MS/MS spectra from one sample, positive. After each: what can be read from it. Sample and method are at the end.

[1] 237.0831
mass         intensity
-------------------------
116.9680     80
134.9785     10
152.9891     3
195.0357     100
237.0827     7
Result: Probably not a sample metabolite as such: calcium adduct ion, CaC8H21O3S+. Elutes at 2843 s.

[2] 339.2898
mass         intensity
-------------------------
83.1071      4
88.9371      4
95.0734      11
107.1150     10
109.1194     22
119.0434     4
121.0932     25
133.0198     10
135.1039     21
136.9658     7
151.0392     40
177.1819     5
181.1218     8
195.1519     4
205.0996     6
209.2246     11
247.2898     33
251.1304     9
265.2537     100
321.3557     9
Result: C21H39O3+; most likely C21H38O3 as [M+H]+. No structure assigned. Elutes at 2535 s.

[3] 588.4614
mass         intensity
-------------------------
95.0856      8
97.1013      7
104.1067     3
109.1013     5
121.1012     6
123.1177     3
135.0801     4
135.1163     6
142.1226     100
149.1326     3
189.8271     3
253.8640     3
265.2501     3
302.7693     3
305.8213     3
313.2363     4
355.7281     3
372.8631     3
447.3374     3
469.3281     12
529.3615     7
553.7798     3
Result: Ranked ion formulas (unconfirmed): C36H62NO5+ 0.49. Fragments with one fitting formula: 142.1226 C8H16NO+, 135.1163 C10H15+, 121.1012 C9H13+, 109.1013 C8H13+, 97.1013 C7H13+, 95.0856 C7H11+. Elutes at 2536 s.

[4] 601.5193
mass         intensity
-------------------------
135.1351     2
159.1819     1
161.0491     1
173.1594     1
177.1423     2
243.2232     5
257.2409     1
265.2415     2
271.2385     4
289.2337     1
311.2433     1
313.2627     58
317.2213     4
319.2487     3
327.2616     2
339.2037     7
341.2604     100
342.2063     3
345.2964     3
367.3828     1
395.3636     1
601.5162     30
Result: Ion formula C39H69O4+; adduct and structure open. This scan alone may not settle the call. Much of the strong signal is not assigned to this ion. Elutes at 2713 s.

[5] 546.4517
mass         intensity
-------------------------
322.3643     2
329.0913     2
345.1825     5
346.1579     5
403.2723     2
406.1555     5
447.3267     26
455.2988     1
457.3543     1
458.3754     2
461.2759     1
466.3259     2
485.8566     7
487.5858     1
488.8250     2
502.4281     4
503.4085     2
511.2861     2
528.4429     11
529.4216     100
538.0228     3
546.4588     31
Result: Best ion formula, uncertain: C34H60NO4+. Elutes at 2407 s.

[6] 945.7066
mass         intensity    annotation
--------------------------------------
415.3146     3
483.4235     78
484.4658     100
485.4201     67           C29H57O5+
633.5502     4
675.5430     3
685.3248     5
701.9081     4
731.8896     3
783.6661     3
803.8898     3
816.7660     3
844.9219     4
851.2626     4
853.0825     3
858.7024     4
885.5129     11
887.7651     3
909.5706     4
927.0330     6
927.7031     22
928.6096     5
Result: Best ion formula, uncertain: C55H98N2O8P+. Elutes at 2751 s.

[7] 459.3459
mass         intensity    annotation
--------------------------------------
95.0855      7            C7H11+
97.1013      40           C7H13+
109.1007     4
111.1170     4
118.1340     2
120.9657     11
121.1009     3
123.1163     2
135.0816     2
139.8526     2
149.0232     100          C8H5O3+
153.1638     2
165.0910     3
167.0341     3
174.1491     3
195.0011     3
275.1826     2
339.2889     32           C21H39O3+
347.0427     3
347.1410     6
403.1045     7
403.2021     18
Result: C29H47O4+; most likely C29H46O4 as [M+H]+. No structure assigned. Class: Benzene and substituted derivatives. Elutes at 2557 s.
Candidates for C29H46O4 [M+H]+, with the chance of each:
- 0.13 1-O-decyl 2-O-[(E)-undec-2-enyl] benzene-1,2-dicarboxylate, CCCCCCCCC=CCOC(=O)c1ccccc1C(=O)OCCCCCCCCCC
- 0.87 other

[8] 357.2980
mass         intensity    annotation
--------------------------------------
115.0390     100          C5H7O3+
138.9059     6
267.9659     17
279.9576     8
287.0077     20
311.1270     6
316.8580     46
326.8560     8
357.2975     16           C21H41O4+ precursor
Result: Best ion formula, uncertain: C21H41O4+. Class: Fatty Acyls. Elutes at 2554 s.

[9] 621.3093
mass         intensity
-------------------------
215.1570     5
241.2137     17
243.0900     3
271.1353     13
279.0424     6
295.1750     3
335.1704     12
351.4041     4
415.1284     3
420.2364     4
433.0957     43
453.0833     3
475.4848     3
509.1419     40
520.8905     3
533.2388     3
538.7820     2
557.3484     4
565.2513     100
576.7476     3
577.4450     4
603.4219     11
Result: Ion formula C33H51O7P2+; adduct and structure open. This scan alone may not settle the call. Elutes at 2318 s.

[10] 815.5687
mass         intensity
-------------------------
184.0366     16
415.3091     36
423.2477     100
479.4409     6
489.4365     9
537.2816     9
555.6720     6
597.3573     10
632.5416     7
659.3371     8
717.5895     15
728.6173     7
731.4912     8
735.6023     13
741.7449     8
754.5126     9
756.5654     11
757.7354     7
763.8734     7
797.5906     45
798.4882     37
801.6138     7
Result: Neutral losses: HPO3 to 735.6023, H3PO4 to 717.5895. Elutes at 2376 s.

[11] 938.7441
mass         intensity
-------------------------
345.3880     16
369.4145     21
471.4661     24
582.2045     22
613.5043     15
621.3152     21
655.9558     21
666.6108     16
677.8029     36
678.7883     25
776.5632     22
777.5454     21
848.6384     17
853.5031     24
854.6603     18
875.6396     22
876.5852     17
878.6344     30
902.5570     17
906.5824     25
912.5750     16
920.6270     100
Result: Best ion formula, uncertain: C58H100NO8+. This ion alone may not settle the call. Much of the strong signal is not assigned to this ion. Elutes at 2650 s.

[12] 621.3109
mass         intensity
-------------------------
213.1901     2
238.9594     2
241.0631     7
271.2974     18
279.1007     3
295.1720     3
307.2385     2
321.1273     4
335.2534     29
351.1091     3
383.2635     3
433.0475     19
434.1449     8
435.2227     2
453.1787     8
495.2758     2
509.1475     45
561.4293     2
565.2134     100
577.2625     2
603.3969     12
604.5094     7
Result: Ion formula C33H51O7P2+; adduct and structure open. This scan alone may not settle the call. Much of the strong signal is not assigned to this ion. Elutes at 2725 s.

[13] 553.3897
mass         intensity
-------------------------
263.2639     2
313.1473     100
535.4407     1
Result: Best ion formula, uncertain: C30H58NaO5S+. This ion alone may not settle the call. Elutes at 2743 s.

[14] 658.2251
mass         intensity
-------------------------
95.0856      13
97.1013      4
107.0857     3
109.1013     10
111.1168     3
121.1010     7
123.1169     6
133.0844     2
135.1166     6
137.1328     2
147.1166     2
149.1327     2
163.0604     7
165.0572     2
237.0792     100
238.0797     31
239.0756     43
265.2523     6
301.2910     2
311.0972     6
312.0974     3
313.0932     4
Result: Ranked ion formulas (unconfirmed): C31H36N3O13+ 0.12. Fragments with one fitting formula: 135.1166 C10H15+, 123.1169 C9H15+, 121.1010 C9H13+, 109.1013 C8H13+, 95.0856 C7H11+. Elutes at 3082 s.

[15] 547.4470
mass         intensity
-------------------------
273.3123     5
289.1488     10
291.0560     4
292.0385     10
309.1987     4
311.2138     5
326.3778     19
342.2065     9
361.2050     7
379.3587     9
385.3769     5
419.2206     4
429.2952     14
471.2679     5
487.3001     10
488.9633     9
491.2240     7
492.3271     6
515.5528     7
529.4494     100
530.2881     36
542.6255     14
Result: Best ion formula, uncertain: C33H59N2O4+. This scan alone may not settle the call. Elutes at 2974 s.

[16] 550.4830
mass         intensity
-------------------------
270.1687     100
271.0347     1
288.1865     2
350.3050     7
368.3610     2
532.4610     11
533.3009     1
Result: Ranked ion formulas (unconfirmed): C34H64NO4+ 0.64. Under C34H64NO4+: main product ions: 350.3050 C22H40NO2+, 270.1687 C14H24NO4+. Elutes at 2766 s.

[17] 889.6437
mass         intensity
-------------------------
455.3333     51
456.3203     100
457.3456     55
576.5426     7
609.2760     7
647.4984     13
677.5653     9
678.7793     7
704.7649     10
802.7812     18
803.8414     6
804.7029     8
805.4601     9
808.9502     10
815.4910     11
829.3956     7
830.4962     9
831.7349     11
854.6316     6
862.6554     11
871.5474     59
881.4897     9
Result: Best ion formula, uncertain: C51H90N2O8P+. Elutes at 2370 s.

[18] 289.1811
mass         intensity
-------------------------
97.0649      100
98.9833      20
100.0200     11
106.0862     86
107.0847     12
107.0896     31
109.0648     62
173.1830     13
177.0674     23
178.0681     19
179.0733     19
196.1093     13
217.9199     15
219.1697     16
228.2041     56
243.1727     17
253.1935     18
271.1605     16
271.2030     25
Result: Fragments with one fitting formula: 109.0648 C7H9O+, 97.0649 C6H9O+. Elutes at 2966 s.

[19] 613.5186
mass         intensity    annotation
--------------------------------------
91.0543      27           C7H7+
93.0698      19           C7H9+
95.0855      49           C7H11+
97.1011      16           C7H13+
105.0699     27           C8H9+
107.0856     10           C8H11+
109.1012     31           C8H13+
111.1166     8            C8H15+
117.0698     10           C9H9+
119.0855     37           C9H11+
121.1010     16           C9H13+
123.1166     15           C9H15+
131.0855     10           C10H11+
133.1008     23           C10H13+
147.1164     13           C11H15+
171.1164     8            C13H15+
203.1789     18           C15H23+
269.2255     9            C20H29+
313.1193     9
327.2890     100          C20H39O3+
381.2985     10           C23H41O4+
613.5176     23           C40H69O4+ precursor
Result: Best ion formula, uncertain: C40H69O4+. Elutes at 2613 s.

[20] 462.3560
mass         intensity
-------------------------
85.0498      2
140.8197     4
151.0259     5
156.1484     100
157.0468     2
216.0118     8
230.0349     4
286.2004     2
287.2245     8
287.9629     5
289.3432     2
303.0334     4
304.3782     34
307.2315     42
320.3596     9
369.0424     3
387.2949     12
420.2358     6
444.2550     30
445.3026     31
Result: Ion formula C28H48NO4+; adduct and structure open. This scan alone may not settle the call. Elutes at 2522 s.

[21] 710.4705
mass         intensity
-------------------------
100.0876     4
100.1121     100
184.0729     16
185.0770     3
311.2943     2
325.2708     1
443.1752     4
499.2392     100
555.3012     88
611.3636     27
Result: Ranked ion formulas (unconfirmed): C35H68NO13+ 0.27. Fragments with one fitting formula: 100.1121 C6H14N+. Elutes at 2814 s.

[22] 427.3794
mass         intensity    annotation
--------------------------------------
94.0451      2
101.0596     55           C5H9O2+
109.1010     3
111.0440     100          C6H7O2+
115.0403     3
116.9283     2
128.0704     6
129.0545     54           C6H9O3+
140.0571     2
169.7921     2
208.8774     2
210.9927     3
224.1320     2
324.3275     4
338.9182     2
385.2214     2
Result: C26H51O4+; most likely C26H50O4 as [M+H]+. No structure assigned. Class: Fatty Acyls. Elutes at 2532 s.
Candidates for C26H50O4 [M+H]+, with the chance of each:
- 0.21 bis(8-methylnonyl) hexanedioate, CC(C)CCCCCCCOC(=O)CCCCC(=O)OCCCCCCCC(C)C
- 0.08 didecyl hexanedioate, CCCCCCCCCCOC(=O)CCCCC(=O)OCCCCCCCCCC
- 0.03 bis(5-methyl-2-propan-2-ylhexyl) hexanedioate, CC(C)CCC(COC(=O)CCCCC(=O)OCC(CCC(C)C)C(C)C)C(C)C
- 0.68 other

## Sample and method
Species: Homo sapiens
MS platform: LTQ Orbitrap Velos
Treatment: pandemic H1N1 influenza virus (Cal04)
Strain: Calu-3
Method: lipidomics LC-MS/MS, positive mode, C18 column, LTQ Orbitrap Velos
Time: 0 h
Extract: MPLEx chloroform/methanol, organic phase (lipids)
Material: cultured lung cells, lipid extract
Title: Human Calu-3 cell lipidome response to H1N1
